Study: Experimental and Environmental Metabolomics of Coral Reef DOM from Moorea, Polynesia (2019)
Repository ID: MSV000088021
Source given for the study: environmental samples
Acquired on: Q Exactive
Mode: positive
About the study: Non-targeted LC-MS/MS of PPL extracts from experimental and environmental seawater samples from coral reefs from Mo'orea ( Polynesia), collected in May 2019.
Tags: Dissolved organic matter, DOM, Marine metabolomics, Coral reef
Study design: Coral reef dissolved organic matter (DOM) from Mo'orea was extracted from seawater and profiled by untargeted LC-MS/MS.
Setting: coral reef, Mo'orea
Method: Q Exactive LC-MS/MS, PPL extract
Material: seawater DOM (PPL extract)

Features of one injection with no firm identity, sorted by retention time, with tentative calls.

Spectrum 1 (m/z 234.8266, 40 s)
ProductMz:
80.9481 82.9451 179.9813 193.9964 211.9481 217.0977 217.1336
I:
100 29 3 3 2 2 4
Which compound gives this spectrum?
Likely inorganic or metal-containing ion. This scan alone may not settle the call. Confidence 0.78.

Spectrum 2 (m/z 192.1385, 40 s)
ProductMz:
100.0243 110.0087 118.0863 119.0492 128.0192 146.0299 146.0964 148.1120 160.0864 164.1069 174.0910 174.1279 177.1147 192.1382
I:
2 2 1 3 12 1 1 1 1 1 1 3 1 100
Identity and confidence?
Composition C12H18NO+; not identified further.

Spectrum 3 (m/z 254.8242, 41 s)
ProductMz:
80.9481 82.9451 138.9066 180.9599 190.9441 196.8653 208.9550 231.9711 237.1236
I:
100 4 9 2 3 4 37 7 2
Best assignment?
Likely inorganic or metal-containing ion. Confidence 0.80.

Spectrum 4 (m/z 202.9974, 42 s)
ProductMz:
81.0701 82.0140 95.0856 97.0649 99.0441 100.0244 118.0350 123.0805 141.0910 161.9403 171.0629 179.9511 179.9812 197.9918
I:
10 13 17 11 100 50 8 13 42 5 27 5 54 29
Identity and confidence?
No confident match or formula.

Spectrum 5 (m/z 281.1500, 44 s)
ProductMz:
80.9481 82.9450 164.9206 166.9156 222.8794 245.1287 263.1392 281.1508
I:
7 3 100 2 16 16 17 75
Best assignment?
Composition C14H21N2O4+; not identified further. This scan alone may not settle the call.

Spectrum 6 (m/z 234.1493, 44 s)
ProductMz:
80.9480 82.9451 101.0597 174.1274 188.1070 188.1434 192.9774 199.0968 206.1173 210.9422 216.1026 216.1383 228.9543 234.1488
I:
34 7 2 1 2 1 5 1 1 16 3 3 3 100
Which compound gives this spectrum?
Tentative composition C14H20NO2+. This scan alone may not settle the call.

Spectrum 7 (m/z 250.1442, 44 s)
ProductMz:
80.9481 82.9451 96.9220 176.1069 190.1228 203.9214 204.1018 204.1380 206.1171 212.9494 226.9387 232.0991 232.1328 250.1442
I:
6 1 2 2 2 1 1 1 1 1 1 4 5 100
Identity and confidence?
Composition C14H20NO3+; not identified further. This scan alone may not settle the call.

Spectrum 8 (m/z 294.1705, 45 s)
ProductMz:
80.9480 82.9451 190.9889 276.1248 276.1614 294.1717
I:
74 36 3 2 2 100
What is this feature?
Tentative composition C16H24NO4+. This scan alone may not settle the call.

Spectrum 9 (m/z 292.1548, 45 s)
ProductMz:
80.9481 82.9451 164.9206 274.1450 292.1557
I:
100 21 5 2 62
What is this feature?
Composition C16H22NO4+; not identified further. This scan alone may not settle the call.

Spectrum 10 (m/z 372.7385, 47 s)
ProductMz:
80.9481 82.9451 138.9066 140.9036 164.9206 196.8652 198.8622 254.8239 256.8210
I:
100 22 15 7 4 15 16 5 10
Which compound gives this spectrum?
Likely inorganic or metal-containing ion. Confidence 0.80.

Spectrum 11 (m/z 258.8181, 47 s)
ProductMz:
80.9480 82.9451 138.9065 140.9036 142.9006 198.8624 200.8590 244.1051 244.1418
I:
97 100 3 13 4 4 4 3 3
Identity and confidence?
Likely inorganic or metal-containing ion. Confidence 0.80.

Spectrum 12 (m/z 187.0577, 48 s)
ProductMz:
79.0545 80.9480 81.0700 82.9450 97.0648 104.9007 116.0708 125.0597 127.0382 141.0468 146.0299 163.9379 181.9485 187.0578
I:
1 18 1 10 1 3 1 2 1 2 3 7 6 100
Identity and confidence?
Tentative composition C6H12NaO5+. This scan alone may not settle the call.

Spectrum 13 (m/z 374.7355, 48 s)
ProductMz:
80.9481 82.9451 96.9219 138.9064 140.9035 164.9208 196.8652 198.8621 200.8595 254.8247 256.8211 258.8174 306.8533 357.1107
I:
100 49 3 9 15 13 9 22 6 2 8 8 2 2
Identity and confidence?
Likely inorganic or metal-containing ion. Confidence 0.80.

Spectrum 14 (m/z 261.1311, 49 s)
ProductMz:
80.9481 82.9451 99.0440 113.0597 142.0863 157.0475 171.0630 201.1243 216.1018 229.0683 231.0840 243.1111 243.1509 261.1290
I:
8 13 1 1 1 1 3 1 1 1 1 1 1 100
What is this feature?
By mass alone: 142.0863 C7H12NO2+.

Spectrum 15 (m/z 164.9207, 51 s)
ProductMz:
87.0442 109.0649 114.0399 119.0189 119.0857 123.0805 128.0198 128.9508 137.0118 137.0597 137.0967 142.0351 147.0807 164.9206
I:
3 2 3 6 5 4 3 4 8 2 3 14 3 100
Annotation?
No confident match or formula.

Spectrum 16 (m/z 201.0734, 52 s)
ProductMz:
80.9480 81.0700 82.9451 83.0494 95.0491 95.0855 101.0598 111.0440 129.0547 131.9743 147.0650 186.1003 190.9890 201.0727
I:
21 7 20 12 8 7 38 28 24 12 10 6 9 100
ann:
- [C6H9+] - [C5H7O+] [C6H7O+] - [C5H9O2+] [C6H7O2+] [C6H9O3+] - [C6H11O4+] - - [C7H14NaO5+ precursor]
What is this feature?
C7H14NaO5+; most likely C7H14O5 as [M+Na]+. No structure assigned. This scan alone may not settle the call. Confidence 0.73.

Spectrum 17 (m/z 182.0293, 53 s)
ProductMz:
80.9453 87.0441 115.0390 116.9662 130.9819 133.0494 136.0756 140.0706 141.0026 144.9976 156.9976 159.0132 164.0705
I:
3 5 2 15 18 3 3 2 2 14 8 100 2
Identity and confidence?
Likely inorganic or metal-containing ion. This scan alone may not settle the call. Confidence 0.78.

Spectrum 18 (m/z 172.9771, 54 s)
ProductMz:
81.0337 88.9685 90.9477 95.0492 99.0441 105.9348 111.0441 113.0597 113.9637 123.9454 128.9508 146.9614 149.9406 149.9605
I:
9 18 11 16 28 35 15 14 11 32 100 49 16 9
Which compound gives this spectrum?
Likely inorganic or metal-containing ion. Confidence 0.80.

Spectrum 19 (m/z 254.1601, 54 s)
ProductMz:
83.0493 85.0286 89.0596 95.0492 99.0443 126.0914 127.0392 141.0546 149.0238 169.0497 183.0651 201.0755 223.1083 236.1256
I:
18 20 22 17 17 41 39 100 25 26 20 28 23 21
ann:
[C5H7O+] [C4H5O2+] [C4H9O2+] [C6H7O+] [C5H7O2+] - [C6H7O3+] [C7H9O3+] - - - - - -
What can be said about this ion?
Composition C10H24NO6+; not identified further. This scan alone may not settle the call. Confidence 0.91.

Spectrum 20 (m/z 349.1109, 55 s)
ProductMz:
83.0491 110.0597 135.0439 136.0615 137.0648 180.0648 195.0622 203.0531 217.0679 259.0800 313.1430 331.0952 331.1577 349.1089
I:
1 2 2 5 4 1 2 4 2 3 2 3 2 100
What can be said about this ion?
Tentative composition C12H22NaO10+. This scan alone may not settle the call.

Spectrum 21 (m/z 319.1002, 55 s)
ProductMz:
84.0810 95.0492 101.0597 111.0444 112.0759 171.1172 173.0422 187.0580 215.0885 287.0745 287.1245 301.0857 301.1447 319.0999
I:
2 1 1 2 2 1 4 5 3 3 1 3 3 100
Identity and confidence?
Losses from the precursor: CH4O to 287.0745, C5H8O4 to 187.0580, C6H10O4 to 173.0422. By mass alone: 171.1172 C13H15+, 112.0759 C6H10NO+, 111.0444 C6H7O2+, 101.0597 C5H9O2+, 95.0492 C6H7O+, 84.0810 C5H10N+. Commonly read as 84.0810 (lysine or pipecolate immonium), though other structures fit.

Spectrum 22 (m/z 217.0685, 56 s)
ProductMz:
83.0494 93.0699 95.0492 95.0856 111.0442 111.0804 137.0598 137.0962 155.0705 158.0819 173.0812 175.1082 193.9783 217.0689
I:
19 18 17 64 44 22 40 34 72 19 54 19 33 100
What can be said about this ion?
C7H14NaO6+; most likely C7H14O6 as [M+Na]+. No structure assigned.

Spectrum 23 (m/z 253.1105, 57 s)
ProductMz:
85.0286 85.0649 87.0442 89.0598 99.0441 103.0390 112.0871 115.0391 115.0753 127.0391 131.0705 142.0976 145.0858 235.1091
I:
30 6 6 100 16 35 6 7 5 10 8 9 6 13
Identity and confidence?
By mass alone: 145.0858 C7H13O3+, 142.0976 C6H12N3O+, 131.0705 C6H11O3+, 115.0753 C6H11O2+, 112.0871 C5H10N3+, 103.0390 C4H7O3+, 89.0598 C4H9O2+, 87.0442 C4H7O2+, 85.0649 C5H9O+. Commonly read as 89.0598 (polyethylene glycol unit), though other structures fit. Tentative formulas, best first: C10H21O5S+ 0.23.

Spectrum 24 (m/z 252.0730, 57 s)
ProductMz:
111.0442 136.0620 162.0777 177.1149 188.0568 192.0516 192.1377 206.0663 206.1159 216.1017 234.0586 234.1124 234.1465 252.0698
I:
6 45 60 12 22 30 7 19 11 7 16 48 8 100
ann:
[C6H7O2+] [C5H6N5+] [C7H8N5+] - [C8H6N5O+] [C7H6N5O2+] - - - - - - - -
What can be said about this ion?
Tentatively 2-(9H-purin-6-ylamino)butanedioic acid, O=C(O)CC(Nc1ncnc2[nH]cnc12)C(=O)O (C9H9N5O4, [M+H]+). This scan alone may not settle the call. Confidence 0.65.
Possible structures for C9H9N5O4 [M+H]+ (probability): 0.65 2-(9H-purin-6-ylamino)butanedioic acid, O=C(O)CC(Nc1ncnc2[nH]cnc12)C(=O)O | 0.35 something else

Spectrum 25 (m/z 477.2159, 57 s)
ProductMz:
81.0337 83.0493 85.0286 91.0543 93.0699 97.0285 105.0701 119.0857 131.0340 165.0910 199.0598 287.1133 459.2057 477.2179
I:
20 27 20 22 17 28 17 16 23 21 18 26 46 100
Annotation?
Losses from the precursor: H2O to 459.2057. By mass alone: 131.0340 C5H7O4+, 119.0857 C9H11+, 105.0701 C8H9+, 97.0285 C5H5O2+, 93.0699 C7H9+, 91.0543 C7H7+, 85.0286 C4H5O2+, 83.0493 C5H7O+, 81.0337 C5H5O+. Commonly read as 91.0543 (benzyl or tropylium), though other structures fit. Tentative formulas, best first: C23H33N4O5S+ 0.18.

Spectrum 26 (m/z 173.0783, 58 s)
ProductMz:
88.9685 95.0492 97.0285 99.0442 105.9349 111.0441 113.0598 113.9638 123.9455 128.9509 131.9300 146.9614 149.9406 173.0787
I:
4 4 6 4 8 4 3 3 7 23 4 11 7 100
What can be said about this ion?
Tentative composition C6H14NaO4+.

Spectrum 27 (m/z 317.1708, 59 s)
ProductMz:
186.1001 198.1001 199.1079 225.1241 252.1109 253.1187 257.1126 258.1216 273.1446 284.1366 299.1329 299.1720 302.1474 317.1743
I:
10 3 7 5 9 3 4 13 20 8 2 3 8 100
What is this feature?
Tentative formulas, best first: C14H25N2O6+ 0.44.

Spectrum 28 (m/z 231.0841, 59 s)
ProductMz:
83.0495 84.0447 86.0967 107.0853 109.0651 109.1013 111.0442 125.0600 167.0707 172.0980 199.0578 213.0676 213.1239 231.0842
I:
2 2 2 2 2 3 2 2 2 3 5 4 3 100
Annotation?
Losses from the precursor: CH4O to 199.0578. By mass alone: 107.0853 C8H11+, 84.0447 C4H6NO+. Commonly read as 84.0447 (glutamate or glutamine fragment), though other structures fit.

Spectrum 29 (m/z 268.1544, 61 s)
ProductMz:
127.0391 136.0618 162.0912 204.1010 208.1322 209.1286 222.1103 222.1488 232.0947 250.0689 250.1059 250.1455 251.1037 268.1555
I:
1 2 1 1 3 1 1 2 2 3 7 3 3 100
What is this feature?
Tentative composition C14H22NO4+.
